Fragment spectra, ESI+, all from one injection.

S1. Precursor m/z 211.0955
strong (>30%): 165.055 [C9H9O3+]
medium (5-30%): 193.089 192.984 169.102 168.076 166.053 165.087 161.057 155.066 150.071 147.079 [C10H11O+] 140.069 137.060 [C8H9O2+] 133.028 [C8H5O2+] 124.048 122.036 112.987 [C4HO4+] 110.059 109.024 108.078 107.011 96.989
weak (<5%): 167.087 107.069 [C4H11O3+]
Likely formula C11H14O4 ([M+H]+, ion C11H15O4+). Estimated probability 0.74. Eluted at 179 s.

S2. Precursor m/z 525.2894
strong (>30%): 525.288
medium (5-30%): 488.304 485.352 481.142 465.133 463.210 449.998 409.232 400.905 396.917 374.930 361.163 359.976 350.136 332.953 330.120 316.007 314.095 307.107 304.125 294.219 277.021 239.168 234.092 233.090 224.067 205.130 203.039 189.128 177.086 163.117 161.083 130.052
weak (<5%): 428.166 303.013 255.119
Ion formula probably C22H46NaO12+. Another ion of the same compound would help confirm this. Eluted at 186 s.

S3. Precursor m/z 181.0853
strong (>30%): 135.045 [C8H7O2+]
medium (5-30%): 165.076 136.050 135.078 135.020 121.107 113.962 107.047 107.028
weak (<5%): 135.136
Likely formula C10H12O3 ([M+H]+, ion C10H13O3+). Estimated probability 0.89. Eluted at 190 s.
Chance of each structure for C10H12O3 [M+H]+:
0.11 Ethyl 2-methoxybenzoate, CCOC(=O)c1ccccc1OC
0.04 3-(3H-1,2-benzodioxol-5-yl)propan-1-ol, OCCCc1ccc2c(c1)COO2
0.85 other

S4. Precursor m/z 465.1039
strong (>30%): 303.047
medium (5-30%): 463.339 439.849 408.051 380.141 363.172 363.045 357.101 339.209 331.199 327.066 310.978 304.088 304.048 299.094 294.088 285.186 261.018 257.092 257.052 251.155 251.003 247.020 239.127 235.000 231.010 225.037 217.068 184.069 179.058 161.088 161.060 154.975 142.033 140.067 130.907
Ion formula probably C21H21O12+. Much of the strong signal is not assigned to this ion. Eluted at 191 s.

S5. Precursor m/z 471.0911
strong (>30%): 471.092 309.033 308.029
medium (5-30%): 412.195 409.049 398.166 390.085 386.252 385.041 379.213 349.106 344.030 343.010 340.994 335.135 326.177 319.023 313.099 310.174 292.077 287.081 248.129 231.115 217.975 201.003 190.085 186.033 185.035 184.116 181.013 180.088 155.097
Ion formula probably C21H20NaO11+. Another ion of the same compound would help confirm this. Eluted at 201 s.

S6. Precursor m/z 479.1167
strong (>30%): 317.066 [C16H13O7+]
medium (5-30%): 318.070 302.038
weak (<5%): 450.191 421.159 421.068 395.085 389.052 385.077 369.206 350.119 335.056 335.009 319.072 317.209 303.039 299.182 286.044 285.058 285.041 280.042 274.049 257.112 253.040 251.028 241.084 233.035 219.014 181.072 167.066 165.016 153.017 151.036 146.989 133.103 115.052
The ion is C22H23O12+. Likely class: Flavonoids. A better scan would help confirm this. Estimated probability 0.98. Eluted at 203 s.

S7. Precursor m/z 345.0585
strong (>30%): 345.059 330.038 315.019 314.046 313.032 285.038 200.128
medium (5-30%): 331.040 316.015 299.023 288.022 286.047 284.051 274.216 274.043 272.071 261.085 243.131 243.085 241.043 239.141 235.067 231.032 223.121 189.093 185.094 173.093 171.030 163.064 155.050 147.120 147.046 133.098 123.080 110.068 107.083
Ion formula probably C17H13O8+. Much of the strong signal is not assigned to this ion. Eluted at 219 s.

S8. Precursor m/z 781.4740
strong (>30%): 473.363 [C30H49O4+] 455.348 [C30H47O3+] 437.338 [C30H45O2+]
medium (5-30%): 711.031 698.973 635.419 [C36H59O9+] 617.399 [C36H57O8+] 482.941 475.380 [C30H51O4+] 474.368 471.346 [C30H47O4+] 457.363 [C30H49O3+] 456.349 454.344 438.352 391.183 [C14H31O12+] 331.182 321.238 247.167 [C16H23O2+] 191.180 [C14H23+]
weak (<5%): 759.380 720.305 655.300 576.162 571.239 [C27H39O13+] 496.259 472.351 456.293 437.440 373.074 [C15H17O11+] 369.147 [C25H21O3+] 355.023 290.142 216.153 195.098 177.079
Likely formula C42H68O13 ([M+H]+, ion C42H69O13+). Estimated probability 0.84. Eluted at 261 s.
Chance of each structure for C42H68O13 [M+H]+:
0.04 CC1OC(OC2C(CO)OC(OC3CCC4(C)C(CCC5(C)C4C=CC46OCC7(CCC(C)(C)CC74)C(O)CC56C)C3(C)CO)C(O)C2O)C(O)C(O)C1O
0.04 CC1OC(OCC2OC(OC3CCC4(C)C(CCC5(C)C4CC=C4C6CC(C)(C)CCC6(C(=O)O)CCC45C)C3(C)CO)C(O)C(O)C2O)C(O)C(O)C1O
0.04 Saikosaponin A, CC1OC(OC2CCC3(C)C(CCC4(C)C3C=CC35OCC6(CCC(C)(C)CC63)C(O)CC45C)C2(C)CO)C(O)C(OC2OC(CO)C(O)C(O)C2O)C1O
0.88 other

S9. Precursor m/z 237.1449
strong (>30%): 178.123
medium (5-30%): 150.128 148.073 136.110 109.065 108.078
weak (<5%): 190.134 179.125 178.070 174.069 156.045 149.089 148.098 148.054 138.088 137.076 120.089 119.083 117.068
Not annotated. Eluted at 276 s.

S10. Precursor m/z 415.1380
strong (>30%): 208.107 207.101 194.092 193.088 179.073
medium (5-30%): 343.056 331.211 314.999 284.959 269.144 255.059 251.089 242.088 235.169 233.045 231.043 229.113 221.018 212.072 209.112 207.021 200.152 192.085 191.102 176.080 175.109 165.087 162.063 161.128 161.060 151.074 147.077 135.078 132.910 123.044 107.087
Not annotated. Eluted at 302 s.

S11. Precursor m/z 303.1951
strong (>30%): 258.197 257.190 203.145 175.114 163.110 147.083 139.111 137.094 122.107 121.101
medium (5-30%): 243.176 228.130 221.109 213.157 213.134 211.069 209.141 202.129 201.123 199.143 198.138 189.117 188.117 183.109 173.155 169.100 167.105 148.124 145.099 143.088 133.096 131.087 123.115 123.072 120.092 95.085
Losses from the precursor: CH2O2 to 257.190. Small ions: 121.101 C9H13+, 95.085 C7H11+. Eluted at 322 s.

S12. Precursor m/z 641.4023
strong (>30%): 641.402 [precursor]
medium (5-30%): 479.349 [C30H48NaO3+] 185.040 [C6H10NaO5+]
weak (<5%): 639.402 622.031 602.018 523.242 521.175 513.352 [C30H50NaO5+] 497.315 480.349 478.817 441.364 397.260 [C22H37O6+] 393.352 [C29H45+] 353.306 [C22H41O3+] 321.071 311.205 [C14H31O7+] 299.171 [C12H27O8+] 263.038 237.013 236.149 227.815 225.090 219.013 [C7H7O8+] 212.110 201.008 189.161 186.016 184.082 145.099 137.060 [C8H9O2+] 135.111 123.118 120.084 97.028 [C5H5O2+]
Ion formula probably C36H58NaO8+. Estimated probability 0.84. Eluted at 350 s.

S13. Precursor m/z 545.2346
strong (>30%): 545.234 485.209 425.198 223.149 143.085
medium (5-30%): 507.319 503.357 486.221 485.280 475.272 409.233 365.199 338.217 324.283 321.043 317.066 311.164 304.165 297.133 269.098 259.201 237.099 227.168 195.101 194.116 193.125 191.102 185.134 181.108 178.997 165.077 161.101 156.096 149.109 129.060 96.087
Ion formula probably C27H38NaO10+. Eluted at 354 s.

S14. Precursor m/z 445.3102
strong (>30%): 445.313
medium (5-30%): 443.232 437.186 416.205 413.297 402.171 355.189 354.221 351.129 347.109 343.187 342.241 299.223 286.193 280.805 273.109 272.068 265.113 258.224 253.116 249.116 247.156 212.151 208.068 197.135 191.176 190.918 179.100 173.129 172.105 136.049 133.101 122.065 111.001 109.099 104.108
Small ions: 133.101 C10H13+, 104.108 C5H14NO+. Eluted at 355 s.

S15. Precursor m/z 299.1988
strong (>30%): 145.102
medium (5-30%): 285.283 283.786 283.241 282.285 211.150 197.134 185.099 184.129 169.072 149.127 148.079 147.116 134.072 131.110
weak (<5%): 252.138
The ion is C20H27O2+. A better scan would help confirm this. Eluted at 359 s.

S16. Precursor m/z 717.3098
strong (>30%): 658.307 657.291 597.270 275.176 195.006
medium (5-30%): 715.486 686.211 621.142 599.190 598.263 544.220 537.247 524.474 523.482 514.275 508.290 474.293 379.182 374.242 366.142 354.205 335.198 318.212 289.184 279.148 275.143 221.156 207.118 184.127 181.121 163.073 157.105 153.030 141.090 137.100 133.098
Losses from the precursor: C2H4O2 to 657.291, C6H12O6 to 537.247. Eluted at 369 s.

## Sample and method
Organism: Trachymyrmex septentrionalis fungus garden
MS platform: maXis
Sample metadata: method: C18 UHPLC, maXis Q-TOF ESI; extract: DCM:MeOH 2:1; material: fungus garden
Title: 20180213 NSF FGA metadata MassIVE
Accession: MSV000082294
